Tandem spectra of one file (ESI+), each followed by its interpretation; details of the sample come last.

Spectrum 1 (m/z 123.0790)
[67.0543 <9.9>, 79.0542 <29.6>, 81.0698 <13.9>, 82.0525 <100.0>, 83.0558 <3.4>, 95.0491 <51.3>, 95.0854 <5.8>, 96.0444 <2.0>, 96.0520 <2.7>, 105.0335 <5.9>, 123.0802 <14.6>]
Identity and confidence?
Ion formula C8H11O+; adduct and structure open. Retention time: 0.0 min.

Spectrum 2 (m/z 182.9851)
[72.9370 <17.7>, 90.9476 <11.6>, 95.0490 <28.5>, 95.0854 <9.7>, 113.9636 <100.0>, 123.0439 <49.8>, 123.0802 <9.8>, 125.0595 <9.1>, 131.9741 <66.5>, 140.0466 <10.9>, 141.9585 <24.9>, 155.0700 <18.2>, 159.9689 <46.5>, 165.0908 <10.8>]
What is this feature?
Likely iron adduct ion: FeC5H7N2O2+. (p = 0.88). Retention time: 0.0 min.

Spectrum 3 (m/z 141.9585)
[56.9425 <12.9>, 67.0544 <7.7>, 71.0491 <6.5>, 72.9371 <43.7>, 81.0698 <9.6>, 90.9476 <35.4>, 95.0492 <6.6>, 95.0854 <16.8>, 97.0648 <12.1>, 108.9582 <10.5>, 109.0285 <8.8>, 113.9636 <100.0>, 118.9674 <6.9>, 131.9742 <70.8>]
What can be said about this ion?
Reads as inorganic or metal-containing ion. (p = 0.80). Retention time: 0.1 min.

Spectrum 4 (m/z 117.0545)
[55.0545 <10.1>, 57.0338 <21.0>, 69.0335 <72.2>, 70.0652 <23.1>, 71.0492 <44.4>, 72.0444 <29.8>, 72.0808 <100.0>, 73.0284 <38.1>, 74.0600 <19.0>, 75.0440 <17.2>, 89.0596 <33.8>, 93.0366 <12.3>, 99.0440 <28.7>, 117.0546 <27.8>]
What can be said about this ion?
Mass differences fit H2O to 99.0440, CO to 89.0596, CH2O2 to 71.0492, C2H4O2 to 57.0338. Small ions: 99.0440 C5H7O2+, 89.0596 C4H9O2+, 75.0440 C3H7O2+, 73.0284 C3H5O2+, 72.0444 C3H6NO+, 71.0492 C4H7O+, 69.0335 C4H5O+, 57.0338 C3H5O+, 55.0545 C4H7+. Often a marker: 89.0596 (polyethylene glycol unit); isomers are possible. Retention time: 0.1 min.

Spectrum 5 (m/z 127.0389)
[53.0389 <10.1> <C4H5+ loss of C2H2O3>, 55.0545 <10.6> <C4H7+ loss of C2O3>, 67.0542 <16.4>, 69.0335 <15.1> <C4H5O+ loss of C2H2O2>, 71.0491 <18.1> <C4H7O+ loss of C2O2>, 81.0334 <26.6> <C5H5O+ loss of CH2O2>, 81.0698 <49.5>, 83.0490 <20.6> <C5H7O+ loss of CO2>, 85.0647 <16.9>, 99.0439 <30.3> <C5H7O2+ loss of CO>, 109.0283 <35.9> <C6H5O2+ loss of H2O>, 109.0648 <17.0>, 109.1011 <17.0>, 127.0388 <100.0> <C6H7O3+ precursor>]
Annotation?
Ion formula C6H7O3+; adduct and structure open. (p = 0.99). Retention time: 0.1 min.

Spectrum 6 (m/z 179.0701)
[55.0181 <17.8> <C3H3O+>, 73.0284 <33.3> <C3H5O2+>, 91.0540 <12.2> <C7H7+ loss of C3H4O3>, 95.0602 <18.4>, 105.0334 <86.4> <C7H5O+ loss of C3H6O2>, 105.0699 <11.1> <C8H9+ loss of C2H2O3>, 119.0490 <34.4> <C8H7O+ loss of C2H4O2>, 133.0647 <13.5> <C9H9O+ loss of CH2O2>, 137.0599 <11.8> <C8H9O2+ loss of C2H2O>, 137.0821 <100.0>, 147.0439 <85.2> <C9H7O2+ loss of CH4O>, 151.0751 <13.5> <C9H11O2+ loss of CO>, 161.0594 <28.0> <C10H9O2+ loss of H2O>, 179.0695 <49.3> <C10H11O3+ precursor>]
Which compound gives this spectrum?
Ion formula C10H11O3+; adduct and structure open. (p = 1.00). Retention time: 0.1 min.

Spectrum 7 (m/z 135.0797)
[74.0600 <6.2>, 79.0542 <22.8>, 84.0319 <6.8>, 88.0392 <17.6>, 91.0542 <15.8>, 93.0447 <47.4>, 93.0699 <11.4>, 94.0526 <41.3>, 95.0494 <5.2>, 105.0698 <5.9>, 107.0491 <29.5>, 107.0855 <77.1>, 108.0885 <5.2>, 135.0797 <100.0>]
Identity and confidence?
Mass differences fit CO to 107.0855, C2H4 to 107.0491, C2H2O to 93.0699. Small ions: 107.0855 C8H11+, 107.0491 C7H7O+, 105.0698 C8H9+, 95.0494 C6H7O+, 93.0699 C7H9+, 93.0447 C5H5N2+, 91.0542 C7H7+, 79.0542 C6H7+. Often a marker: 91.0542 (benzyl or tropylium); isomers are possible. Retention time: 0.1 min.

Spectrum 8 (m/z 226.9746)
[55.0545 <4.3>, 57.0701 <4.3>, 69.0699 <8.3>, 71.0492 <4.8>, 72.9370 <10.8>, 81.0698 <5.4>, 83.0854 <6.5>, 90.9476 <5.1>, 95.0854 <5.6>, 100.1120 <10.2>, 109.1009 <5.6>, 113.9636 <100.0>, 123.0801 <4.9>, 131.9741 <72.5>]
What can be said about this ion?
Likely iron adduct ion: FeC6H7N2O4+. (p = 0.68). Retention time: 0.1 min.

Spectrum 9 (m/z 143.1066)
[55.0545 <62.4> <C4H7+ loss of C4H8O2>, 69.0336 <42.3> <C4H5O+ loss of C4H10O>, 69.0699 <56.1> <C5H9+ loss of C3H6O2>, 71.0491 <57.4> <C4H7O+ loss of C4H8O>, 83.0490 <44.5> <C5H7O+ loss of C3H8O>, 83.0854 <63.0> <C6H11+ loss of C2H4O2>, 85.0283 <100.0> <C4H5O2+ loss of C4H10>, 97.0648 <64.8> <C6H9O+ loss of C2H6O>, 97.1011 <54.4> <C7H13+ loss of CH2O2>, 115.0388 <41.9>, 116.9718 <75.7>, 125.0231 <39.2>, 125.0959 <47.4> <C8H13O+ loss of H2O>, 143.1066 <80.3> <C8H15O2+ precursor>]
Best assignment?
Likely formula C8H14O2 ([M+H]+, ion C8H15O2+). (p = 0.76). Retention time: 0.1 min.

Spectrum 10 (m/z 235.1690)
[57.0701 <18.2> <C4H9+>, 95.0853 <7.8> <C7H11+>, 101.0595 <3.8> <C5H9O2+>, 107.0851 <6.8> <C8H11+>, 113.9634 <3.4>, 119.0854 <3.3> <C9H11+>, 123.0437 <3.1> <C7H7O2+>, 133.1015 <3.2> <C10H13+>, 135.0803 <3.3> <C9H11O+>, 135.1172 <3.2> <C10H15+>, 179.1064 <21.9> <C11H15O2+ loss of C4H8>, 189.0907 <3.3>, 211.9407 <3.2>, 235.1688 <100.0> <C15H23O2+ precursor>]
Best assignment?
Likely formula C15H22O2 ([M+H]+, ion C15H23O2+). (p = 0.85). Retention time: 0.1 min.
Ranked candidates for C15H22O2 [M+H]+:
  3,5-Ditert-butyl-4-hydroxybenzaldehyde, CC(C)(C)c1cc(C=O)cc(C(C)(C)C)c1O (0.27)
  3,5-Di-tert-butylsalicylaldehyde, CC(C)(C)c1cc(C=O)c(O)c(C(C)(C)C)c1 (0.09)
  3,5-Di-tert-butylbenzoic acid, CC(C)(C)c1cc(C(=O)O)cc(C(C)(C)C)c1 (0.03)
  none of these (0.61)

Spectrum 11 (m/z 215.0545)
[71.0491 <17.7> <C4H7O+>, 73.0283 <36.8> <C3H5O2+>, 81.0697 <21.9> <C6H9+>, 95.0490 <16.2> <C6H7O+>, 95.0855 <51.4>, 99.0441 <44.2> <C5H7O2+>, 109.0645 <18.1> <C7H9O+>, 127.0388 <100.0> <C6H7O3+ loss of C3H4O3>, 131.0700 <16.9> <C6H11O3+ loss of C3O3>, 144.0653 <22.8>, 155.0337 <40.9> <C7H7O4+ loss of C2H4O2>, 159.0649 <84.1> <C7H11O4+ loss of C2O2>, 172.0364 <23.4> <C7H8O5+•>, 215.0539 <40.7> <C9H11O6+ precursor>]
What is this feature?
Likely formula C9H10O6 ([M+H]+, ion C9H11O6+). (p = 0.75). Retention time: 0.1 min.

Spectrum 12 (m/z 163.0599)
[69.0335 <22.8> <C4H5O+ loss of C2H6O4>, 71.0491 <7.1> <C4H7O+ loss of C2H4O4>, 83.0126 <11.1> <C4H3O2+ loss of C2H8O3>, 83.0490 <13.7> <C5H7O+ loss of CH4O4>, 87.0440 <6.5> <C4H7O2+ loss of C2H4O3>, 99.0440 <27.8> <C5H7O2+ loss of CH2O2 + H2O>, 103.0542 <5.7>, 105.0334 <100.0>, 107.0491 <6.6>, 107.0854 <7.9>, 117.0545 <49.6> <C5H9O3+ loss of CH2O2>, 131.0490 <21.1>, 135.0800 <7.1>, 145.0646 <5.7>]
Which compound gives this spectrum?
Ion formula C6H11O5+; adduct and structure open. (p = 0.99). Retention time: 0.1 min.

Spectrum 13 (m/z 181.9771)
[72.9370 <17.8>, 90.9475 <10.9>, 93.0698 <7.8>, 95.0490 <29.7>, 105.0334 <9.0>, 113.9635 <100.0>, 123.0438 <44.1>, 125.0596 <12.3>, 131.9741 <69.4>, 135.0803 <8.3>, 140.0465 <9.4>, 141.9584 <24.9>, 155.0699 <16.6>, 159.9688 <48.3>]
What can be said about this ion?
Likely iron adduct ion: FeC5H6N2O2+. (p = 0.88). Retention time: 0.1 min.

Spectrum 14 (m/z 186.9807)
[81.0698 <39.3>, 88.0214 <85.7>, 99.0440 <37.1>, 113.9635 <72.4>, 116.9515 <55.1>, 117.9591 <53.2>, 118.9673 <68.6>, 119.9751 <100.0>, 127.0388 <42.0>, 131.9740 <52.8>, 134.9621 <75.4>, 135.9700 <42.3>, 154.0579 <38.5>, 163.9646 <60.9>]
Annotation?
Reads as inorganic or metal-containing ion. (p = 0.80). Retention time: 0.2 min.

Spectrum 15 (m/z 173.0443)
[69.0335 <23.3> <C4H5O+>, 71.0491 <32.9> <C4H7O+>, 81.0334 <42.4> <C5H5O+ loss of C2H4O4>, 81.0698 <26.8>, 84.0443 <22.6>, 85.0283 <41.2> <C4H5O2+ loss of C3H4O3>, 95.0854 <29.9>, 99.0440 <37.4> <C5H7O2+ loss of C2H2O3>, 113.0232 <100.0> <C5H5O3+ loss of C2H4O2>, 113.0595 <28.8>, 127.0753 <22.5>, 149.9608 <34.2>, 167.9705 <20.5>, 173.0443 <31.4> <C7H9O5+ precursor>]
What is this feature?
Best ion formula, uncertain: C7H9O5+. (p = 0.87). Retention time: 0.2 min.

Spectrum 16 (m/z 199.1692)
[55.0545 <34.4> <C4H7+>, 69.0699 <72.5> <C5H9+>, 71.0491 <34.7> <C4H7O+>, 74.0963 <37.5>, 81.0699 <41.8> <C6H9+>, 83.0854 <54.8> <C6H11+>, 93.0698 <37.3> <C7H9+>, 95.0491 <71.7> <C6H7O+>, 95.0854 <34.7> <C7H11+>, 97.0647 <38.1> <C6H9O+>, 139.0388 <69.8>, 140.0468 <35.5>, 171.0652 <35.3>, 181.0857 <100.0>]
Annotation?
Likely formula C12H22O2 ([M+H]+, ion C12H23O2+). (p = 0.85). Retention time: 0.2 min.
Ranked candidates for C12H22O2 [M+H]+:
  5-Dodecanolide, CCCCCCCC1CCCC(=O)O1 (0.14)
  3Z-Decenyl acetate, CCCCCCC=CCCOC(C)=O (0.04)
  none of these (0.82)

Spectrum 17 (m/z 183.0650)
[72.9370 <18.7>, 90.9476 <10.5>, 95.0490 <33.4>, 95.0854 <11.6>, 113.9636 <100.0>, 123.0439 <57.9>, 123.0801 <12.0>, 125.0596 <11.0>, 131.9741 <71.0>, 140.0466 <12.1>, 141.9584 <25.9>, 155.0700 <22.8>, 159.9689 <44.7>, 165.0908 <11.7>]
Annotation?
Likely formula C9H10O4 ([M+H]+, ion C9H11O4+). Much of the strong signal is not assigned to this ion. Retention time: 0.2 min.

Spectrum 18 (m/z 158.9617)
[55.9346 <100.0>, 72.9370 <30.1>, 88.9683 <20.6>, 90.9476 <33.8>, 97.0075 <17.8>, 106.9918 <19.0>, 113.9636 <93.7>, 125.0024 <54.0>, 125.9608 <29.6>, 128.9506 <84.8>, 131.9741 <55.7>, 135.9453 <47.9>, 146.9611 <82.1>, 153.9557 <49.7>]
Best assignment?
Reads as inorganic or metal-containing ion. (p = 0.80). Retention time: 0.2 min.

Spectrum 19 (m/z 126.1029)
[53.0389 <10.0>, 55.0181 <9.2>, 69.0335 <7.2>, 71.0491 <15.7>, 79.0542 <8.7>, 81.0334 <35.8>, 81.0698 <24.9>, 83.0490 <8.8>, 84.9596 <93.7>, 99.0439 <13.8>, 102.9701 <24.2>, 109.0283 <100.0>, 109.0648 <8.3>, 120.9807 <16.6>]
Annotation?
Best ion formula, uncertain: C6H12N3+. The call may need more than this one scan. Much of the strong signal is not assigned to this ion. Retention time: 0.2 min.

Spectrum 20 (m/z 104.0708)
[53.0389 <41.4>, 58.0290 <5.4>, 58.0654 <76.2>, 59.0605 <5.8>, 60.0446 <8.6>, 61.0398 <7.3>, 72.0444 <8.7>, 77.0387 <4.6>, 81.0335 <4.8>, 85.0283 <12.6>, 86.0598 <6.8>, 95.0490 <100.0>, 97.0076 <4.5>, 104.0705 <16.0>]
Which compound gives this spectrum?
Best ion formula, uncertain: C4H10NO2+. Retention time: 0.2 min.

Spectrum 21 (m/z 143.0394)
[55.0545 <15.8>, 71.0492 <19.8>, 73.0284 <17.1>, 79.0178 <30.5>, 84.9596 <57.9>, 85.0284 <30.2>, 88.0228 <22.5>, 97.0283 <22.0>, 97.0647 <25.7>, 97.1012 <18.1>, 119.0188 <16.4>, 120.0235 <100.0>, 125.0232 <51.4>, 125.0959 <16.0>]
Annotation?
Small ions: 97.0647 C6H9O+, 71.0492 C4H7O+. Retention time: 0.2 min.

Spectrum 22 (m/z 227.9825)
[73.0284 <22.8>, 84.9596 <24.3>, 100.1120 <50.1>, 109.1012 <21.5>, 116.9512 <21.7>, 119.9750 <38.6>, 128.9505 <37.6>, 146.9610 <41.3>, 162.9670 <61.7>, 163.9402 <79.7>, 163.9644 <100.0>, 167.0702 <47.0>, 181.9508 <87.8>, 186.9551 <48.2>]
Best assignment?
Reads as inorganic or metal-containing ion. A better scan would help confirm this. (p = 0.78). Retention time: 0.2 min.

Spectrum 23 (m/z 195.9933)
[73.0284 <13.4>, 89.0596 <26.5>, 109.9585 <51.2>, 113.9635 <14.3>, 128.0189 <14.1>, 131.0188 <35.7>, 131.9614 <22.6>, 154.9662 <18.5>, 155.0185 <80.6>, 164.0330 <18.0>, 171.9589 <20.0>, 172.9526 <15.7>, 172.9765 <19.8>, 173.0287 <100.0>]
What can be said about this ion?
Likely iron adduct ion: FeC6H8N2O2+. A better scan would help confirm this. (p = 0.92). Retention time: 0.2 min.

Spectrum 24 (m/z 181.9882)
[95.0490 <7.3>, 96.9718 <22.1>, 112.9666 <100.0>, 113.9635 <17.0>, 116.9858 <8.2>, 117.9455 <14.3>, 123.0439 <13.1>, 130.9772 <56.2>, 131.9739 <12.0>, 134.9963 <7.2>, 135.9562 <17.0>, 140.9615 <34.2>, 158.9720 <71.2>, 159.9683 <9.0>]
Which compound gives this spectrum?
Reads as inorganic or metal-containing ion. A better scan would help confirm this. (p = 0.78). Retention time: 0.2 min.

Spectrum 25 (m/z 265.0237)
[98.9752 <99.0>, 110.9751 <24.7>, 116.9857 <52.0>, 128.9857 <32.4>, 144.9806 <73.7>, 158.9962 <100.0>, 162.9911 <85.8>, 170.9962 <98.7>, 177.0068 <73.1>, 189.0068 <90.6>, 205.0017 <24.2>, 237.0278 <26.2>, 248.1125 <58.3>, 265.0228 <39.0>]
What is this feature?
Likely calcium adduct ion: CaC7H13O8+. (p = 0.97). Retention time: 0.2 min.

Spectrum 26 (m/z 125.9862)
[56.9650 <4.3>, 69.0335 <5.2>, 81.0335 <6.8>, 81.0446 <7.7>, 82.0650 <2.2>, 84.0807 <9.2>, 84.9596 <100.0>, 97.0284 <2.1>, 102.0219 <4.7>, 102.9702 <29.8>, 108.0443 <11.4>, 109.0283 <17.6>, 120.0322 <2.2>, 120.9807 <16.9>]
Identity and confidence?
Likely calcium adduct ion: CaC3H4NO2+. (p = 0.65). Retention time: 0.3 min.

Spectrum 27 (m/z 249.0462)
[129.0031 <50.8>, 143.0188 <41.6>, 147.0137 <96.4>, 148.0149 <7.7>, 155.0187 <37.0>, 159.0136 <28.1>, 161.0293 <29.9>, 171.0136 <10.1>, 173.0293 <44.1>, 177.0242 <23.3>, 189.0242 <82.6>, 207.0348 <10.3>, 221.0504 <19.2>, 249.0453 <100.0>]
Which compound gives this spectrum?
Mass differences fit CO to 221.0504, C2H2O to 207.0348, C2H4O2 to 189.0242. Retention time: 0.3 min.

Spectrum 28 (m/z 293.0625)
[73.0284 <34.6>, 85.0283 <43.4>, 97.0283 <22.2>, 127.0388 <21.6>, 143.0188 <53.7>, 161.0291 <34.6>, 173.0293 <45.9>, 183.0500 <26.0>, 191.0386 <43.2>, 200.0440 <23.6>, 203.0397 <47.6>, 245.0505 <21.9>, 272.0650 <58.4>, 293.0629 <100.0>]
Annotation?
Small ions: 127.0388 C6H7O3+, 97.0283 C5H5O2+, 85.0283 C4H5O2+, 73.0284 C3H5O2+. Retention time: 0.3 min.

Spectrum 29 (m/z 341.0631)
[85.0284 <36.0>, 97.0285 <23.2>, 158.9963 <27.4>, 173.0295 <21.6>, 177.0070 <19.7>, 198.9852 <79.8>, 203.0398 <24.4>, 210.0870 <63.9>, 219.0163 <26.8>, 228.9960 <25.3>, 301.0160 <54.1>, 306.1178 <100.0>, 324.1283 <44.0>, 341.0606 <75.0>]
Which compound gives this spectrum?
Small ions: 97.0285 C5H5O2+, 85.0284 C4H5O2+. Retention time: 0.3 min.

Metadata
Source given for the study: built environment
Acquired on: Q Exactive
Setting: teaching building
Extract: 50% ethanol
Method: C18 positive ESI Q Exactive Plus
Surface location: door_handle_labOrOffice
Material: metal surface swab
Study: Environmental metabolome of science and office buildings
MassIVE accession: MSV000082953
